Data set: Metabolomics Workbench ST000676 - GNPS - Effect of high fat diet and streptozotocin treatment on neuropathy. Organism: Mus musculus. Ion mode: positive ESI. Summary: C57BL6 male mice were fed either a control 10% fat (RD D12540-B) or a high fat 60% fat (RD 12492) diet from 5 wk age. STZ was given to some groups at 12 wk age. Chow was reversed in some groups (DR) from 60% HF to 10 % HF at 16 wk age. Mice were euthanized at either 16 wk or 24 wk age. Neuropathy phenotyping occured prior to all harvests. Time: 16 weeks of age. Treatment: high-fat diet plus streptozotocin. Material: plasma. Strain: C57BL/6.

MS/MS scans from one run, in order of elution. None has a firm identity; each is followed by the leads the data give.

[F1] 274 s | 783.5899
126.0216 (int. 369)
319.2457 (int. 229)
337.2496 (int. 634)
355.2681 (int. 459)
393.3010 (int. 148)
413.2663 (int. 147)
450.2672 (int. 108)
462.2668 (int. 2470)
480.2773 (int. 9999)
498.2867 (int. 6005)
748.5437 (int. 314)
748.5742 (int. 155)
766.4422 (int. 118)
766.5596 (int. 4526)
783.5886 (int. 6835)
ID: Ion C44H83N2O7S+, likely [M+NH4]+ of C44H79NO7S; structure open.
Chance of each structure for C44H79NO7S [M+NH4]+: CCCCCCCCC=CCCCCCCCCOC1CCC2(C)C(C1)CC(O)C1C2CC(O)C2(C)C(C(C)CCC(=O)NCCS(=O)(=O)O)CCC12 (in silico) 18%; other 82%

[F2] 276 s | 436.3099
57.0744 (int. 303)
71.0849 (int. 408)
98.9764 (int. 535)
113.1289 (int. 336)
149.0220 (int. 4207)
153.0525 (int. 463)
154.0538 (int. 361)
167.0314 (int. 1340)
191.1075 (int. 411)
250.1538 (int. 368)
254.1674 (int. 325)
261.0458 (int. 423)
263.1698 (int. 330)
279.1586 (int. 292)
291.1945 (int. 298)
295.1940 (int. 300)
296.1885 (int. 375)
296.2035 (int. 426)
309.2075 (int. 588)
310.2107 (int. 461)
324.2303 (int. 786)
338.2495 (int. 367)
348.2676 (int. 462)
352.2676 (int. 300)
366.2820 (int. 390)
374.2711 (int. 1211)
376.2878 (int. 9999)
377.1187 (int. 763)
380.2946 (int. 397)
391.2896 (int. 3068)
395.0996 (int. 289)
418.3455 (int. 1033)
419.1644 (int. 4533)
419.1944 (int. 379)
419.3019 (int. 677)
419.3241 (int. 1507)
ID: Precursor loses CH3NO to 391.2896, C2H4O2 to 376.2878. No confident formula. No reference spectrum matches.

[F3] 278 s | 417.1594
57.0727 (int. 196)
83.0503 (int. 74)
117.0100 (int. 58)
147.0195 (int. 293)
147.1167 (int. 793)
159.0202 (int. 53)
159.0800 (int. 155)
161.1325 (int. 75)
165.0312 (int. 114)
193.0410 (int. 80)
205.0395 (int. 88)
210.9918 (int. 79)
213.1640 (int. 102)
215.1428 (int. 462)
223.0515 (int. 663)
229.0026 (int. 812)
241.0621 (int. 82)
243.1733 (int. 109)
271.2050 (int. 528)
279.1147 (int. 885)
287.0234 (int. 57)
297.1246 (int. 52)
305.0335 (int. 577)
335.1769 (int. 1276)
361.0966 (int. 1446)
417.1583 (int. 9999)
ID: Precursor loses C4H8 to 361.0966. Ion C19H31O6P2+, likely [M+H]+ of C19H30O6P2; structure open.
Chance of each structure for C19H30O6P2 [M+H]+: CC(C)(C)c1ccc(OP2OCC3(COP(O)OC3)CO2)c(C(C)(C)C)c1 49%; other 51%

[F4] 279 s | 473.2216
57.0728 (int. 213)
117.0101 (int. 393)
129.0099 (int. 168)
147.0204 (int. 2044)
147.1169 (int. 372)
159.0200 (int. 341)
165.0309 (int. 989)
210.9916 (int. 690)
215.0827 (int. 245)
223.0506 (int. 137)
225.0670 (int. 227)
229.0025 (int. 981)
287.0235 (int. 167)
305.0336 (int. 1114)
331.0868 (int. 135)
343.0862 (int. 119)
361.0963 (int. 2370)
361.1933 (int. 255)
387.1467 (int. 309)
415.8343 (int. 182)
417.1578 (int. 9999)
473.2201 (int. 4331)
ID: Precursor loses C4H8 to 417.1578. Candidate ion formulas, none certain: C23H39O6P2+ (score 0.13, explains 95%). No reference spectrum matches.

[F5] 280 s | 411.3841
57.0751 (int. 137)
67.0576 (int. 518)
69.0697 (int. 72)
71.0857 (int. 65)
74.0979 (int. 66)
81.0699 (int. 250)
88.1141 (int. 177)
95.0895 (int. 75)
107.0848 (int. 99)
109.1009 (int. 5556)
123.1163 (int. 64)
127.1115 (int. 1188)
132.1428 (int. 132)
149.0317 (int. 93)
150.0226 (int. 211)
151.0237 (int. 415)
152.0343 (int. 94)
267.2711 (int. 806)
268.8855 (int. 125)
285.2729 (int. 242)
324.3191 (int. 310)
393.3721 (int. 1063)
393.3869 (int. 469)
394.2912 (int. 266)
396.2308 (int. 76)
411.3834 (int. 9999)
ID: Precursor loses H2O to 393.3721. Best ion formula, uncertain: C26H51O3+. Another ion of the same compound would help confirm this.

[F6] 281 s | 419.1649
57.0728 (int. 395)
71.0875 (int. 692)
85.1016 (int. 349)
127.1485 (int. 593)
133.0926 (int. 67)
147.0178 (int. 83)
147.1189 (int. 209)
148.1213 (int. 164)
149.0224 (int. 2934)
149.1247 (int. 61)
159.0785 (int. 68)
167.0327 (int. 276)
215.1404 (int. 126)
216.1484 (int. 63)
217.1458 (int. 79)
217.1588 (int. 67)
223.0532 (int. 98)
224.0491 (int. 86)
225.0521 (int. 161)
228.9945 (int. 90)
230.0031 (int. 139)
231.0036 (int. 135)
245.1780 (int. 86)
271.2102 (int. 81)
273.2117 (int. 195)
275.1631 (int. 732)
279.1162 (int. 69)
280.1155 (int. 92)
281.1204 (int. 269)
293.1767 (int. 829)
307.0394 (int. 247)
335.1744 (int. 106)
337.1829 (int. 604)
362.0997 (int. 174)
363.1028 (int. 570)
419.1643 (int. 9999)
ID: Precursor loses C4H8 to 363.1028. Best ion formula, uncertain: C19H31O6P2+. The selected precursor is its M+2 isotope peak.

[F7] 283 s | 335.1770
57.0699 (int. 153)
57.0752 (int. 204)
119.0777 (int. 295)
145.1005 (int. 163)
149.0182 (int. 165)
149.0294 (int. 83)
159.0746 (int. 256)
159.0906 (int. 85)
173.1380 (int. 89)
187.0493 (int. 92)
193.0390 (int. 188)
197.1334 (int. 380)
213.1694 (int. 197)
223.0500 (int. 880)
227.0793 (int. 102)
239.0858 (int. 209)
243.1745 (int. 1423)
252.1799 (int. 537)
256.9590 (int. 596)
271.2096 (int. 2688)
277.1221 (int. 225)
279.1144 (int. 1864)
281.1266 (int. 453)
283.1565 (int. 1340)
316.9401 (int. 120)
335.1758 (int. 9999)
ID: Precursor loses C4H8 to 279.1144. By mass alone: 145.1005 C11H13+, 57.0699 C4H9+. No confident formula. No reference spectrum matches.

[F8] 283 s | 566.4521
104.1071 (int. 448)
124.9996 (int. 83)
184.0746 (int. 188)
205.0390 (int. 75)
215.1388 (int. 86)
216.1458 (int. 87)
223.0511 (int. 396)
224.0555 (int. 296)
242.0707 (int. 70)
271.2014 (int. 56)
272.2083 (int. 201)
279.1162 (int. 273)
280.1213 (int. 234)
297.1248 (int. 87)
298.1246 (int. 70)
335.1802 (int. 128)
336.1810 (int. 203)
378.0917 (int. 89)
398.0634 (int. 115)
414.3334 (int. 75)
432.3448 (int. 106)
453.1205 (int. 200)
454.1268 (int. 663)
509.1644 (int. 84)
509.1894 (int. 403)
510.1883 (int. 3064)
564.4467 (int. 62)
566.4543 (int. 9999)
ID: Best ion formula, uncertain: C30H65NO6P+.

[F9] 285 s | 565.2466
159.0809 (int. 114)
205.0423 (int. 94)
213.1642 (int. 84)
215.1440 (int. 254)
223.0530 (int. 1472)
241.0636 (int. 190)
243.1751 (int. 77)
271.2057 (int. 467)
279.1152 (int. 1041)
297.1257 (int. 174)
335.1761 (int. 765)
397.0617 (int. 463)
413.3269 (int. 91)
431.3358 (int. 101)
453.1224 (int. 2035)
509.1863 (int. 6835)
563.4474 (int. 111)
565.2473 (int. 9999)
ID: Precursor loses C4H8 to 509.1863. Best ion formula, uncertain: C29H43O7P2+.

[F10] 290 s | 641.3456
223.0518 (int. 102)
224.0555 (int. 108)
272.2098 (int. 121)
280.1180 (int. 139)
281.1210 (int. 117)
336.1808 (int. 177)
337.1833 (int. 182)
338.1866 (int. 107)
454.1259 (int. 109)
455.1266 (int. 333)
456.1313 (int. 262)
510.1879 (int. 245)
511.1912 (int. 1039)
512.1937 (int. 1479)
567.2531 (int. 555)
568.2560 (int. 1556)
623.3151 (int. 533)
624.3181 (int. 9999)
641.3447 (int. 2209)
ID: Precursor loses NH3 to 624.3181. Candidate ion formulas, none certain: C39H46N4NaO3+ (score 0.09, explains 92%); C35H50ClN4O5+ (score 0.08, explains 92%). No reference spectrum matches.

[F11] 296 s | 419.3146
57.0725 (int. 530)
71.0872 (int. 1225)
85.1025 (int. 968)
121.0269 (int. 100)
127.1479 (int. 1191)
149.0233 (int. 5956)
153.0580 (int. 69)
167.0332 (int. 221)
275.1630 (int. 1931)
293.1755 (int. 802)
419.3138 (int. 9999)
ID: [M+H]+ of C26H42O4; probably Diisononyl phthalate, CC(C)CCCCCCOC(=O)c1ccccc1C(=O)OCCCCCCC(C)C or a near isomer. Likely class: Benzene and substituted derivatives.
Chance of each structure for C26H42O4 [M+H]+: Diisononyl phthalate, CC(C)CCCCCCOC(=O)c1ccccc1C(=O)OCCCCCCC(C)C 76%; Bis(3,5,5-trimethylhexyl) phthalate, CC(CCOC(=O)c1ccccc1C(=O)OCCC(C)CC(C)(C)C)CC(C)(C)C 8%; other 16%

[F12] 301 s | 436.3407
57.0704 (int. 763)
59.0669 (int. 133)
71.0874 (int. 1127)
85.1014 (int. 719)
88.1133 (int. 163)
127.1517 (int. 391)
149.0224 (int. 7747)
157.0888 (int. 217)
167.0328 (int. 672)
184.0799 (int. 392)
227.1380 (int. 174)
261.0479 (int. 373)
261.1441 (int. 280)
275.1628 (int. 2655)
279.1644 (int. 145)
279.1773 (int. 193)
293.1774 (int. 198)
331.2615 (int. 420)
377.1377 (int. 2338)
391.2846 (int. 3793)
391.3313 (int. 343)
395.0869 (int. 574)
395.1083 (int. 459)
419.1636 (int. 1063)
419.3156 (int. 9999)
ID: Precursor loses NH3 to 419.3156, C2H7N to 391.2846. By mass alone: 85.1014 C6H13+, 57.0704 C4H9+. No confident formula. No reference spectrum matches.

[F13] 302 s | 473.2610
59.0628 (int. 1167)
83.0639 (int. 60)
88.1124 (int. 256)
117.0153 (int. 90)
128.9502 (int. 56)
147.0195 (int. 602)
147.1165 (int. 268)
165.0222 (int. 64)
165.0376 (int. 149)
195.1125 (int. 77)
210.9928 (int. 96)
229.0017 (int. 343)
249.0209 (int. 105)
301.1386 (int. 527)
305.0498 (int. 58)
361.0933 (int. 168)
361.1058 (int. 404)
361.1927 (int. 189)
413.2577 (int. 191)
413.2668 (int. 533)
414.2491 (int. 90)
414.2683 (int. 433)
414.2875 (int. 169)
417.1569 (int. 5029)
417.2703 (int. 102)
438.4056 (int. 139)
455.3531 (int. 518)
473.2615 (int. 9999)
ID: By mass alone: 147.1165 C11H15+, 88.1124 C5H14N+. No confident formula. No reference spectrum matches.

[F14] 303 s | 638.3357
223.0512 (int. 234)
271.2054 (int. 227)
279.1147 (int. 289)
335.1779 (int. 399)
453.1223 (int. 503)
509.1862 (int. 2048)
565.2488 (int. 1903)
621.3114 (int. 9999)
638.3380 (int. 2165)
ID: Precursor loses NH3 to 621.3114. Best ion formula, uncertain: C33H54NO7P2+.
Chance of each structure for C33H50O7P2 [M+NH4]+: CC(C)(C)c1ccc(OP2OCC3(CO2)COP(=O)(Oc2ccc(C(C)(C)C)cc2C(C)(C)C)OC3)c(C(C)(C)C)c1 39%; other 61%

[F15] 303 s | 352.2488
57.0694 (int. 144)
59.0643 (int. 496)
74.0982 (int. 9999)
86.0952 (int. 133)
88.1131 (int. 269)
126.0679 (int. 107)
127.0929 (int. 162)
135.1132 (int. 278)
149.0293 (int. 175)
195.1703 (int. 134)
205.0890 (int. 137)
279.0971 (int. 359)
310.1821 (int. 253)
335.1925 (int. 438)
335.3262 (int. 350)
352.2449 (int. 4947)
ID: Best ion formula, uncertain: C20H34NO4+. The call may need more than this one scan.

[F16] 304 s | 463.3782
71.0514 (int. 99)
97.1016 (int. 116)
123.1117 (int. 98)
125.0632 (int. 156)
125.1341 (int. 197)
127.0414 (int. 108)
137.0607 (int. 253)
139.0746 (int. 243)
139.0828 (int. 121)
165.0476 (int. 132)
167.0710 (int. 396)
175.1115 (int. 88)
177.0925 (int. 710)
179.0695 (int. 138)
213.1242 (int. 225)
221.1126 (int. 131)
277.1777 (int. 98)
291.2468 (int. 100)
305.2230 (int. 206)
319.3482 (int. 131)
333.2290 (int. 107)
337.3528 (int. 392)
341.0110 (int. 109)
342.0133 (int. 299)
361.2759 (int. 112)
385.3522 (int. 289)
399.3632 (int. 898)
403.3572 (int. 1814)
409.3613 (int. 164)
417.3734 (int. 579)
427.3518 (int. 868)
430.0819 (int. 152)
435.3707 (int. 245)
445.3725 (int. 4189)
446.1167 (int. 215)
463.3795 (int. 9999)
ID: Precursor loses CH2O2 to 417.3734, C2H4O2 to 403.3572, CH2O2 + H2O to 399.3632. Best ion formula, uncertain: C29H51O4+. The call may need more than this one scan.
